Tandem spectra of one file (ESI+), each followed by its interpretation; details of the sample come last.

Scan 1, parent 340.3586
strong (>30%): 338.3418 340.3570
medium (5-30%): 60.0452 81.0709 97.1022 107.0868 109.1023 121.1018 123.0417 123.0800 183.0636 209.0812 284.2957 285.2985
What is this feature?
The ion is C22H46NO+. A better scan would help confirm this. Retention 9.5 min.

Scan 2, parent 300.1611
strong (>30%): 123.0440 [C7H7O2+] 141.0704 [C11H9+] 169.0663 [C12H9O+]
medium (5-30%): 103.0549 [C8H7+] 112.0751 [C6H10NO+] 131.0504 [C9H7O+] 138.0956 152.1073 [C9H14NO+] 164.1084 [C10H14NO+] 179.1307 [C11H17NO+•] 187.0745 [C12H11O2+] 197.0608 [C13H9O2+] 215.0698 [C13H11O3+] 243.1508
Identity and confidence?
[M+H]+ of C18H21NO3; best candidate, uncertain: O=C(C=CC=CC=Cc1ccc(O)c(O)c1)N1CCCCC1. (p = 0.65). Retention 4.8 min.
Candidates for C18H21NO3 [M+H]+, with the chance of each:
O=C(C=CC=CC=Cc1ccc(O)c(O)c1)N1CCCCC1: 65%
not listed: 35%

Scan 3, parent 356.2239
strong (>30%): 81.0696 [C6H9+] 95.0853 [C7H11+] 107.0858 [C8H11+] 109.1014 [C8H13+] 121.1016 [C9H13+] 135.0445 [C8H7O2+] 135.1174 [C10H15+] 149.1328 [C11H17+]
medium (5-30%): 119.0858 [C9H11+] 159.1170 [C12H15+] 161.1329 [C12H17+] 163.1502 189.1642 [C14H21+] 195.1407
Which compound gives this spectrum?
Best ion formula, uncertain: C22H30NO3+. A better scan would help confirm this. (p = 0.84). Retention 6.9 min.

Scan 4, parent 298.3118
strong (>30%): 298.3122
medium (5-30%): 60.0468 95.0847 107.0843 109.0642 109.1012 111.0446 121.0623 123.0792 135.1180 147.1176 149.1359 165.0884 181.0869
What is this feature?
Best ion formula, uncertain: C19H40NO+. Retention 9.8 min.

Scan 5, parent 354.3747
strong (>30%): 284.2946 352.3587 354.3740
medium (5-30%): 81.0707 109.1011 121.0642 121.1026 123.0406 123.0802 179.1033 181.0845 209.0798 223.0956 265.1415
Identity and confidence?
Best ion formula, uncertain: C23H48NO+. Retention 10.0 min.

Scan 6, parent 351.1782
strong (>30%): 95.0865 [C7H11+] 109.1024 [C8H13+] 121.1020 [C9H13+] 123.0414 [C5H8NaO2+] 123.0817 [C8H11O+] 209.0781 [C9H14NaO4+] 223.0965 [C12H15O4+] 291.1591 293.1379 295.1502 349.1633 349.1993 349.2740 351.1765 [C17H28NaO6+ (precursor)]
What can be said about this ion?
Best ion formula, uncertain: C17H28NaO6+. A better scan would help confirm this. (p = 0.65). Retention 10.0 min.

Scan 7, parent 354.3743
strong (>30%): 284.2957 [C18H38NO+] 354.3740 [C23H48NO+ (precursor)]
medium (5-30%): 285.2989
weak (<5%): 102.0910 [C5H12NO+]
What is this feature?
Ion C23H48NO+, likely [M+H]+ of C23H47NO; structure open. Class: Fatty Acyls. (p = 0.97). Retention 9.5 min.
Candidates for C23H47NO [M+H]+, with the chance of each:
amylamine-C18:0, CCCCCCCCCCCCCCCCCC(=O)NCCCCC: 30%
N-(3-methylbutyl)octadecanamide, CCCCCCCCCCCCCCCCCC(=O)NCCC(C)C: 14%
CCCCCNC(=O)CCCCCCCCCCCCCCC(C)C (in silico): 5%
CCCCCCCCCCCCCCCCCC(=O)NCC(C)CC (in silico): 4%
not listed: 47%

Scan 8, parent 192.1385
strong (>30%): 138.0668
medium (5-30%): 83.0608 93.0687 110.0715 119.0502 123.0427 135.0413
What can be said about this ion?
Best ion formula, uncertain: C12H18NO+. Much of the strong signal is not assigned to this ion. Retention 4.8 min.

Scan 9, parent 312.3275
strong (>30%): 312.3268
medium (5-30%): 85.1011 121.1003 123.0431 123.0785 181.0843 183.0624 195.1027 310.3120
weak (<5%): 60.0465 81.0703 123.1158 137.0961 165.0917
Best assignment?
Best ion formula, uncertain: C20H42NO+. A better scan would help confirm this. Retention 9.5 min.

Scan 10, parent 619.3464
strong (>30%): 202.0846 [C10H13NNaO2+] 315.1689
medium (5-30%): 148.0744 [C7H11NNaO+] 180.1028 [C10H14NO2+] 203.0884 316.1721 327.1687 328.1726 455.9861 475.9948 477.9895 540.0054 558.0173 619.3462 [C33H48N4NaO6+ (precursor)]
Best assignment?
[M+Na]+ of C33H48N4O6, probably Stercobilinogen, CCC1C(=O)NC(Cc2[nH]c(Cc3[nH]c(CC4NC(=O)C(C)C4CC)c(C)c3CCC(=O)O)c(CCC(=O)O)c2C)C1C. (p = 0.71). Retention 5.4 min.
Candidates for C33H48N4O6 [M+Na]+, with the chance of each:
Stercobilinogen, CCC1C(=O)NC(Cc2[nH]c(Cc3[nH]c(CC4NC(=O)C(C)C4CC)c(C)c3CCC(=O)O)c(CCC(=O)O)c2C)C1C: 71%
not listed: 29%

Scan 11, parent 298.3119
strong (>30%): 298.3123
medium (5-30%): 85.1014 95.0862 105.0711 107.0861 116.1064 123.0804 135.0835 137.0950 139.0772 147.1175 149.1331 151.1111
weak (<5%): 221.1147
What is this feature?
Ion C19H40NO+, likely [M+H]+ of C19H39NO; structure open. Retention 9.2 min.

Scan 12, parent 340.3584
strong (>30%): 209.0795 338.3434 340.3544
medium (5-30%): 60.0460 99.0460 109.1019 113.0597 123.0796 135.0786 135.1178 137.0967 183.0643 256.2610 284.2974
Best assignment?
The ion is C22H46NO+. Retention 10.5 min.

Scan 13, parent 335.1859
strong (>30%): 72.0820 101.0602 [C5H9O2+] 115.0755 [C6H11O2+] 121.1012 [C9H13+] 123.0798 [C8H11O+] 133.1006 [C10H13+] 149.1337 [C11H17+] 169.0854 [C9H13O3+] 193.0862 [C11H13O3+] 263.1629 [C14H24NaO3+] 277.1385 333.1640 333.2017 335.1819 [C17H28NaO5+ (precursor)]
Identity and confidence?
Best ion formula, uncertain: C17H28NaO5+. A better scan would help confirm this. (p = 0.70). Retention 9.7 min.

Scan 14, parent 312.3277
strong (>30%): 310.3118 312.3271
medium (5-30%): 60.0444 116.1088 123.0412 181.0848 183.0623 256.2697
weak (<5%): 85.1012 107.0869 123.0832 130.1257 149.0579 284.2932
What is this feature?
Best ion formula, uncertain: C20H42NO+. Retention 9.0 min.

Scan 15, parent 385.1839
strong (>30%): 121.0625 [C6H10NaO+] 123.0409 [C5H8NaO2+] 181.0845 [C8H14NaO3+] 255.1216
medium (5-30%): 74.0973 125.0212 [C4H6NaO3+] 137.0564 165.0549 [C9H9O3+] 179.0689 [C8H12NaO3+] 179.1054 [C9H16NaO2+] 183.0638 [C7H12NaO4+] 197.0772 225.0731 [C9H14NaO5+] 237.1112 [C11H18NaO4+]
Which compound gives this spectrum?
Best ion formula, uncertain: C17H30NaO8+. (p = 0.60). Retention 11.1 min.

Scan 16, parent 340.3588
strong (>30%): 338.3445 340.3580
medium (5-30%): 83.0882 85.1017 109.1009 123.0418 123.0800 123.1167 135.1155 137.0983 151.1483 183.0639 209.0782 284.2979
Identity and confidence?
Best ion formula, uncertain: C22H46NO+. A better scan would help confirm this. Retention 10.0 min.

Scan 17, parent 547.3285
strong (>30%): 299.1770 [C18H23N2O2+] 300.1831
medium (5-30%): 301.1926 [C18H25N2O2+] 423.2520 [C27H35O4+] 424.2597 [C25H34N3O3+] 425.2657 426.2758 [C25H36N3O3+] 547.3287 [C32H43N4O4+ (precursor)]
weak (<5%): 123.0415 [C2H7N2O4+] 422.2383
Which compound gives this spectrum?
Ion C32H43N4O4+, likely [M+H]+ of C32H42N4O4; structure open. (p = 0.79). Retention 4.5 min.

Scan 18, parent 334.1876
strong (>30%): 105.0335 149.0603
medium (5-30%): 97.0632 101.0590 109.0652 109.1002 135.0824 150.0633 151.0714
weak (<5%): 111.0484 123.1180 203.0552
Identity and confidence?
Likely siloxane background ion. A better scan would help confirm this. (p = 0.93). Retention 6.1 min.

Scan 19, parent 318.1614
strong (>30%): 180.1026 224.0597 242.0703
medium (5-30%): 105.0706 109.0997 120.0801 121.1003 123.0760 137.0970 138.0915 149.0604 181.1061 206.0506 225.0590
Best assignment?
Low-mass fragments fit 137.0970 C9H13O+, 105.0706 C8H9+. Retention 5.4 min.

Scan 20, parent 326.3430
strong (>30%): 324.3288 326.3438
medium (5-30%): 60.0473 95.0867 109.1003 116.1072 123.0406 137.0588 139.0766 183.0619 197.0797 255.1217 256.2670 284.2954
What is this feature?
Best ion formula, uncertain: C21H44NO+. Retention 9.5 min.

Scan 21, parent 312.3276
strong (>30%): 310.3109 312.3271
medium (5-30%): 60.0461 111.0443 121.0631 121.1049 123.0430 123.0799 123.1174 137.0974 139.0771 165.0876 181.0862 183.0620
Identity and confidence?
Best ion formula, uncertain: C20H42NO+. Retention 10.5 min.

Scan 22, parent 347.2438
strong (>30%): 275.1998 [C18H27O2+] 293.2119 [C18H29O3+]
medium (5-30%): 81.0707 [C6H9+] 95.0870 [C7H11+] 107.0859 [C8H11+] 109.1013 [C8H13+] 119.0860 [C9H11+] 133.1011 [C10H13+] 135.1158 147.1184 [C11H15+] 149.0962 [C10H13O+] 163.1117 [C11H15O+] 173.1321 [C13H17+] 294.2162
Which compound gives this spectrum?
Ion C18H35O6+, likely [M+H]+ of C18H34O6; structure open. Class: Fatty Acyls. (p = 0.97). Retention 4.6 min.
Candidates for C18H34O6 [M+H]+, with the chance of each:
Phloionic acid, O=C(O)CCCCCCCC(O)C(O)CCCCCCCC(=O)O: 30%
not listed: 70%

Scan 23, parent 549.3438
strong (>30%): 299.1764 [C18H23N2O2+] 300.1833 [C18H24N2O2+•]
medium (5-30%): 301.1875 424.2607 [C25H34N3O3+] 425.2670 [C27H37O4+] 426.2732 549.3441 [C32H45N4O4+ (precursor)]
weak (<5%): 547.3276
What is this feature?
Ion C32H45N4O4+, likely [M+H]+ of C32H44N4O4; structure open. Class: Tetrapyrroles and derivatives. A better scan would help confirm this. (p = 0.88). Retention 4.6 min.

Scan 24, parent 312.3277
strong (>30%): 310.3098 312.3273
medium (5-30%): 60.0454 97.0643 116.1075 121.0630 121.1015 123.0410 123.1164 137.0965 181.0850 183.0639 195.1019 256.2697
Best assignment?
Ion C20H42NO+, likely [M+H]+ of C20H41NO; structure open. Retention 10.1 min.

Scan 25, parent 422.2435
strong (>30%): 130.0656 [C9H8N+] 168.1031 [C9H14NO2+]
medium (5-30%): 131.0686 180.1025 [C10H14NO2+] 293.1873 [C16H25N2O3+] 385.3101
weak (<5%): 169.1056 181.1080
Annotation?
Ion C25H32N3O3+, likely [M+H]+ of C25H31N3O3; structure open. (p = 0.88). Retention 5.1 min.

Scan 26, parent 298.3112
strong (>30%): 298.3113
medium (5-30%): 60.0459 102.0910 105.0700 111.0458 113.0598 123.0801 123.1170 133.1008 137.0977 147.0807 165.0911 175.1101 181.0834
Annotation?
Best ion formula, uncertain: C19H40NO+. A better scan would help confirm this. Retention 10.2 min.

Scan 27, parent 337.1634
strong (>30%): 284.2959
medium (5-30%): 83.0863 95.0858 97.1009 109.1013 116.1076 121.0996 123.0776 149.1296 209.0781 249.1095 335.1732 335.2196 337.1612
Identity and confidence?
Low-mass fragments fit 109.1013 C8H13+, 97.1009 C7H13+, 95.0858 C7H11+, 83.0863 C6H11+. Retention 9.3 min.

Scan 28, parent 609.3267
strong (>30%): 180.1027 [C10H14NO2+] 303.1711 [C17H23N2O3+]
medium (5-30%): 124.0774 181.1057 304.1750 484.2404 571.3255
weak (<5%): 182.0812 [C9H12NO3+] 447.2484 [C24H35N2O6+]
Annotation?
Ion C33H45N4O7+, likely [M+H]+ of C33H44N4O7; structure open. (p = 0.84). Retention 4.6 min.
Candidates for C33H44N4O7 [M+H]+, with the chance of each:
CCC1=C(C)C(Cc2[nH]c(Cc3[nH]c(CC4NC(=O)C(C)=C4CCO)c(C)c3CCC(=O)O)c(CCC(=O)O)c2C)NC1=O: 30%
CC=C1C(=O)NC(Cc2[nH]c(Cc3[nH]c(=CC4NC(=O)C(C)C4CC)c(=CO)c3CCC(=O)O)c(CCC(=O)O)c2C)C1C: 4%
CCC1C(=O)NC(Cc2[nH]c(Cc3[nH]c(C=C4NC(=O)C(C)C4CC)c(C)c3CCC(=O)O)c(CCC(=O)O)c2C)C1=CO: 4%
not listed: 62%

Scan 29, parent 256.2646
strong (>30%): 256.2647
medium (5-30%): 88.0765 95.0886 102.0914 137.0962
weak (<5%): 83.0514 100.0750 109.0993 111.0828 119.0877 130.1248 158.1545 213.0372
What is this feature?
Best ion formula, uncertain: C16H34NO+. Retention 7.8 min.

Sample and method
Source: Homo sapiens
MS platform: maXis
Preparation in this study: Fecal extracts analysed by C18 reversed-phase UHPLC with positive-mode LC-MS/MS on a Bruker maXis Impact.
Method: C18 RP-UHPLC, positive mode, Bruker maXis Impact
Time: post supplementation
Material: feces
Treatment: ketone supplementation with ketogenic diet
Data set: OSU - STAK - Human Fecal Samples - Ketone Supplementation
